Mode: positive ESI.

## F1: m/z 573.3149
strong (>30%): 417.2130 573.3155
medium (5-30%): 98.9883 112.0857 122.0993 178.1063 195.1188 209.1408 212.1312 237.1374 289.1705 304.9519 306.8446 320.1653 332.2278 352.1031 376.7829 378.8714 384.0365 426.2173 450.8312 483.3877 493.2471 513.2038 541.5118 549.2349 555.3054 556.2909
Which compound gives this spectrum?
Ion formula probably C27H41N8O6+. This scan alone may not settle the call. Elutes at 151 s.

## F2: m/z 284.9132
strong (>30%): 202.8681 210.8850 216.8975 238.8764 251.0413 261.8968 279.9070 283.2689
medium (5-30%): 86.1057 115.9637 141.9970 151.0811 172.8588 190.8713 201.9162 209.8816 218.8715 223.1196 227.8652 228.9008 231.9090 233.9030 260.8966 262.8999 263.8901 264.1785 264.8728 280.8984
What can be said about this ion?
Reads as inorganic or metal-containing ion. Estimated probability 0.65. Elutes at 555 s.

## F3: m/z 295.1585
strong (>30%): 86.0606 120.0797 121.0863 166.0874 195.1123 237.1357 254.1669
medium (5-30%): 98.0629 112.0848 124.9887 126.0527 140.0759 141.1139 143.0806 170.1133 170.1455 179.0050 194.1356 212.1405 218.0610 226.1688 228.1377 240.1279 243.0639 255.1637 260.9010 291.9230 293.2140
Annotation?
No annotation. Elutes at 140 s.

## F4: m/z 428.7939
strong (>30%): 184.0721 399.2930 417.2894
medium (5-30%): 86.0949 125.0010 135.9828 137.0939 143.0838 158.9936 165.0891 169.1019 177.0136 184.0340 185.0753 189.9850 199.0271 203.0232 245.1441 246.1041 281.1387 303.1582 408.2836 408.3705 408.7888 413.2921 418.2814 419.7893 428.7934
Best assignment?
Mass differences fit HF to 408.7888. Elutes at 658 s.

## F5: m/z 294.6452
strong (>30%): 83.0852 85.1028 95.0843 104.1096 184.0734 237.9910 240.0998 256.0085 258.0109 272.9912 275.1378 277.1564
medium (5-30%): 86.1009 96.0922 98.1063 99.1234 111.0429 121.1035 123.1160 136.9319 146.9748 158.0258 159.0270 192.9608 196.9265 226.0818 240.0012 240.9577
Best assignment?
Unassigned. Elutes at 467 s.

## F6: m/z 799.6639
strong (>30%): 184.0736 [C5H15NO4P+]
medium (5-30%): 125.0025 185.0768 186.0788 796.6259 797.6176 799.6735 [C46H92N2O6P+ precursor]
weak (<5%): 80.9718 84.0819 86.0871 116.0688 120.0826 129.1101 132.0003 176.1187 311.2196 334.8965 421.1278 488.2857 490.8683 522.2805 565.8629 594.5871 597.5035 638.8969 668.4169 682.5881 797.6605
Which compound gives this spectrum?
Probably SM 41:2;O2, C46H91N2O6P, as [M+H]+. This scan alone may not settle the call. Estimated probability 0.84. Elutes at 586 s.

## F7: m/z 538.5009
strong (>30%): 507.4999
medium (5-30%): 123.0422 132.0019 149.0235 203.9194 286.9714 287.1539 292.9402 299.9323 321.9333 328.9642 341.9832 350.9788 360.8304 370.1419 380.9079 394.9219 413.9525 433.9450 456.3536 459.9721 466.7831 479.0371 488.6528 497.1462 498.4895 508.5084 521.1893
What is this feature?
Reads as inorganic or metal-containing ion. Estimated probability 0.65. Elutes at 294 s.

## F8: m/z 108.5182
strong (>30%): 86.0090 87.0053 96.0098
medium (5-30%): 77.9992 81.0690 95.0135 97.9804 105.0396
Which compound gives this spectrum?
Not annotated. Elutes at 292 s.

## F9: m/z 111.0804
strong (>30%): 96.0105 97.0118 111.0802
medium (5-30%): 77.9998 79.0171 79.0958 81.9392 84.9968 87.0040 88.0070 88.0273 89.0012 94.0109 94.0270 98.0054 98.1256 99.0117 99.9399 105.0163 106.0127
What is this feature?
Ion formula probably C7H11O+. This spectrum alone may not be enough to confirm it. Much of the strong signal is not assigned to this ion. Elutes at 181 s.

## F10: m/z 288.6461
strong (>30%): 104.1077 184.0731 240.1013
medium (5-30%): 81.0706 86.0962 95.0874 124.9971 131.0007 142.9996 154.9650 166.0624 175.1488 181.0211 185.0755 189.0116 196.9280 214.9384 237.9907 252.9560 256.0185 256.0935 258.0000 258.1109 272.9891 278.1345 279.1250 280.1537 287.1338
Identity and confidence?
No confident match or formula. Elutes at 451 s.

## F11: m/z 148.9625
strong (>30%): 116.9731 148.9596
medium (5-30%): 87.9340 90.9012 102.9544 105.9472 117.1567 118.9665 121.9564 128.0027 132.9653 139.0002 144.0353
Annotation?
Reads as inorganic or metal-containing ion. Estimated probability 0.65. Elutes at 553 s.

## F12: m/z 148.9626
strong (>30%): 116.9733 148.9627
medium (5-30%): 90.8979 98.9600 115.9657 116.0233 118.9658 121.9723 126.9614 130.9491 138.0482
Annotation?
Reads as inorganic or metal-containing ion. Estimated probability 0.65. Elutes at 517 s.

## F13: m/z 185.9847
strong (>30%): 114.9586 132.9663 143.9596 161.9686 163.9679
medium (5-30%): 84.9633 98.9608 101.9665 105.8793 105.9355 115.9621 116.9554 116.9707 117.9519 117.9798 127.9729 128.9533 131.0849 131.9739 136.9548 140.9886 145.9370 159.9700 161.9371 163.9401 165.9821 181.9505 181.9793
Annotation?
Reads as inorganic or metal-containing ion. Estimated probability 0.65. Elutes at 437 s.

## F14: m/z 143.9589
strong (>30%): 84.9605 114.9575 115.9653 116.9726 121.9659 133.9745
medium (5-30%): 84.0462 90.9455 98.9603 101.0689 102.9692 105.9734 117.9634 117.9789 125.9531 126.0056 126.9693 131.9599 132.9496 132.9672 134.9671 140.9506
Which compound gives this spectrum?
Reads as inorganic or metal-containing ion. Estimated probability 0.80. Elutes at 516 s.

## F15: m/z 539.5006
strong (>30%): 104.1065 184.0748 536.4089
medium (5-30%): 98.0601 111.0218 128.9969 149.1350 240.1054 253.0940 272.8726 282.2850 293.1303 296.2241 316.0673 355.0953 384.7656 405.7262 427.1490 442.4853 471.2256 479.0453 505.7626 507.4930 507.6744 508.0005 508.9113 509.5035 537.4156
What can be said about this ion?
Unknown. Elutes at 547 s.

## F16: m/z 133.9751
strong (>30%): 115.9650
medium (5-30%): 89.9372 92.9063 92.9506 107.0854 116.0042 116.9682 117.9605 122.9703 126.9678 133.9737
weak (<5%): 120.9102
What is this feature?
Reads as inorganic or metal-containing ion. Estimated probability 0.80. Elutes at 488 s.

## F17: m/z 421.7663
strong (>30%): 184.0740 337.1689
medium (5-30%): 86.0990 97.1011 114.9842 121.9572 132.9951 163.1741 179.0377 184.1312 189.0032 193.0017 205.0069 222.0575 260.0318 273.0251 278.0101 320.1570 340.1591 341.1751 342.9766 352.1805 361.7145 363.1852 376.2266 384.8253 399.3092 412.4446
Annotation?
Not annotated. Elutes at 657 s.

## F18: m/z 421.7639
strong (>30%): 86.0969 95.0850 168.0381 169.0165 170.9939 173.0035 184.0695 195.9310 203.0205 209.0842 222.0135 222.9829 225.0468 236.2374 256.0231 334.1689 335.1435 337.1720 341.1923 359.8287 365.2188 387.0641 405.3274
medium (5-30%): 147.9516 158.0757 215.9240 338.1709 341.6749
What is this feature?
Unassigned. Elutes at 615 s.

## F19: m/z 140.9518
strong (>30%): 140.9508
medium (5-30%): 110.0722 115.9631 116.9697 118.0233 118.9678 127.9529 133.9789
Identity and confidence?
Reads as inorganic or metal-containing ion. Estimated probability 0.65. Elutes at 533 s.

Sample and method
Organism: Homo sapiens
Acquired on: maXis 4G
Preparation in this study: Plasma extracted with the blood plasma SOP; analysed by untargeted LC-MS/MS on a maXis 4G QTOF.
Material: blood plasma
Clinical group: healthy
Data set: Nobel twin study blood plasma
MassIVE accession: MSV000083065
